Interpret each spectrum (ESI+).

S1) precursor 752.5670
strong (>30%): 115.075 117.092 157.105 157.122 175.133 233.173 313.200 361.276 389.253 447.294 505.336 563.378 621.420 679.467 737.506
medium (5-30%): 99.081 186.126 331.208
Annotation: Formula candidates: C43H78NO9+, score 0.25. RT 569 s.

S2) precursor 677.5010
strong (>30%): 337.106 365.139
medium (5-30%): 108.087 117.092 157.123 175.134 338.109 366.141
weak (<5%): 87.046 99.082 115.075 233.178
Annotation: Ion formula probably C37H70N2NaO7+. A better scan would help confirm this. RT 543 s.

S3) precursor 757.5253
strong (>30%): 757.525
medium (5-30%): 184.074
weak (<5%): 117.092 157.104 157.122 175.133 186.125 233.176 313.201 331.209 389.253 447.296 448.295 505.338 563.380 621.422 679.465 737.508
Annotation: Ion formula probably C42H75N2NaO6P+. Another ion of the same compound would help confirm this. Confidence 0.86. RT 567 s.

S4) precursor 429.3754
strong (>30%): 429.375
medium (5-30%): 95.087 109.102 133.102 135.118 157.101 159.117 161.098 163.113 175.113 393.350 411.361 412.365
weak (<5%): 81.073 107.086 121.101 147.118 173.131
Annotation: Assigned ions: 411.361 C29H47O+, 393.350 C29H45+, 175.113 C12H15O+, 159.117 C12H15+, 157.101 C12H13+, 135.118 C10H15+. [M+H]+ of C29H48O2; a weak lead is CCC(CCC(C)C1CCC2C3C(=O)C=C4CC(O)CCC4(C)C3CCC12C)C(C)C or something close to it. Confidence 0.50. RT 566 s.
Chance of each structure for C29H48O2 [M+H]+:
- CCC(CCC(C)C1CCC2C3C(=O)C=C4CC(O)CCC4(C)C3CCC12C)C(C)C, p=0.24
- 6alpha-hydroxystigmast-4-en-3-one, CCC(CCC(C)C1CCC2C3CC(O)C4=CC(=O)CCC4(C)C3CCC12C)C(C)C, p=0.10
- CCC(CCC(C)C1CCC2C3C(C=O)=C4CC(O)CCC4(C)C3CCC12C)C(C)C, p=0.05
- none of these, p=0.61

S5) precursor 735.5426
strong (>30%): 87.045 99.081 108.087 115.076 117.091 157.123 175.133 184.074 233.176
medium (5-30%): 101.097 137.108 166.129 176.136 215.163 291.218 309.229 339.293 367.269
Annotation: Ion formula probably C42H76N2O6P+. A better scan would help confirm this. Confidence 0.81. RT 566 s.

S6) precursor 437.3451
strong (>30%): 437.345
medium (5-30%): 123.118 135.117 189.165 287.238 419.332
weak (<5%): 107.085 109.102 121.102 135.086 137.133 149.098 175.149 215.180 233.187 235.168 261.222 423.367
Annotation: Ion formula C30H45O2+; adduct and structure open. A better scan would help confirm this. Confidence 0.95. RT 537 s.
Chance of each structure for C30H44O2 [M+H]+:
- CC1CCC2(C)CCC3(C)C(=CC(=O)C4C5(C)C=CC(=O)C(C)(C)C5CCC43C)C2C1C (in silico), p=0.09
- CC1(C)CCC2(C)CCC3(C)C(=CC(=O)C4C5(C)C=CC(=O)C(C)(C)C5CCC43C)C2C1 (in silico), p=0.08
- none of these, p=0.83

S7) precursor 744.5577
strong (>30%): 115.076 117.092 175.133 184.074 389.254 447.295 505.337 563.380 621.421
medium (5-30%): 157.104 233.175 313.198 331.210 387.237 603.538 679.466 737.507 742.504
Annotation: Ion formula probably C41H79NO8P+. A better scan would help confirm this. RT 569 s.

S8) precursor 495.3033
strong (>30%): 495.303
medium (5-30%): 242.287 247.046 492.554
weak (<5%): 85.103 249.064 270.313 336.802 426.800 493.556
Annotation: Ion formula C29H45NaO3P+; adduct and structure open. Another ion of the same compound would help confirm this. RT 559 s.

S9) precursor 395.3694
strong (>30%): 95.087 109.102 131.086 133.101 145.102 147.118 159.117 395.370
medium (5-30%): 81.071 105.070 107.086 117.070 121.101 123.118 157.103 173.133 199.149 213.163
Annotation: Fragments: 159.117 C12H15+, 145.102 C11H13+. C29H47+; most likely C29H50O2 as [M+H-2H2O]+. No structure assigned. Confidence 0.90. RT 556 s.

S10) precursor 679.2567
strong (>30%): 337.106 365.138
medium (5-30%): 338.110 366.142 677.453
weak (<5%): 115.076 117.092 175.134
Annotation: Formula candidates: C33H43O15+, score 0.44; C31H44NaO15+, score 0.11. RT 546 s.

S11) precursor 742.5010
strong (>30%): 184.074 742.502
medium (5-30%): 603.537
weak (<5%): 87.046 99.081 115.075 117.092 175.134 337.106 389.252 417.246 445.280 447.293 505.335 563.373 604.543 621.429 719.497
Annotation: Formula candidates: C40H73NO9P+, score 0.20. By mass alone: 87.046 C4H7O2+. RT 573 s.

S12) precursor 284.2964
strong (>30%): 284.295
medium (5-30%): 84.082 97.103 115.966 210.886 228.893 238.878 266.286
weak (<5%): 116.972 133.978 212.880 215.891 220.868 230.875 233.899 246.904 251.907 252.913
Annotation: Assigned ions: 266.286 C18H36N+, 84.082 C5H10N+. C18H38NO+; most likely C18H37NO as [M+H]+. No structure assigned. RT 560 s.

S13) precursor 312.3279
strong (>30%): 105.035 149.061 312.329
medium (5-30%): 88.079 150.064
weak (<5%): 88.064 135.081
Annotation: Ion formula C20H42NO+; adduct and structure open. A better scan would help confirm this. RT 535 s.

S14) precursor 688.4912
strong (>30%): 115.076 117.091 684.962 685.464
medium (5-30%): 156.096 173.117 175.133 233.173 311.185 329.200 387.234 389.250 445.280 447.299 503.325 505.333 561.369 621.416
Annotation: Not annotated. RT 548 s.

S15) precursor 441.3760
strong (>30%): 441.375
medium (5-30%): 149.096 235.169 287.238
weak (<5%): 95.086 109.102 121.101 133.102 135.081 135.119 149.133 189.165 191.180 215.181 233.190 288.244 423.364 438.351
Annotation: C30H49O2+; most likely C30H48O2 as [M+H]+. No structure assigned. A better scan would help confirm this. Confidence 0.91. RT 537 s.
Chance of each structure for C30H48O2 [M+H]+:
- 11-oxo-alpha-amyrin, CC1CCC2(C)CCC3(C)C(=CC(=O)C4C5(C)CCC(O)C(C)(C)C5CCC43C)C2C1C, p=0.26
- 11-oxo-beta-amyrin, CC1(C)CCC2(C)CCC3(C)C(=CC(=O)C4C5(C)CCC(O)C(C)(C)C5CCC43C)C2C1, p=0.18
- none of these, p=0.56

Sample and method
Source: Homo sapiens
MS platform: maXis
Preparation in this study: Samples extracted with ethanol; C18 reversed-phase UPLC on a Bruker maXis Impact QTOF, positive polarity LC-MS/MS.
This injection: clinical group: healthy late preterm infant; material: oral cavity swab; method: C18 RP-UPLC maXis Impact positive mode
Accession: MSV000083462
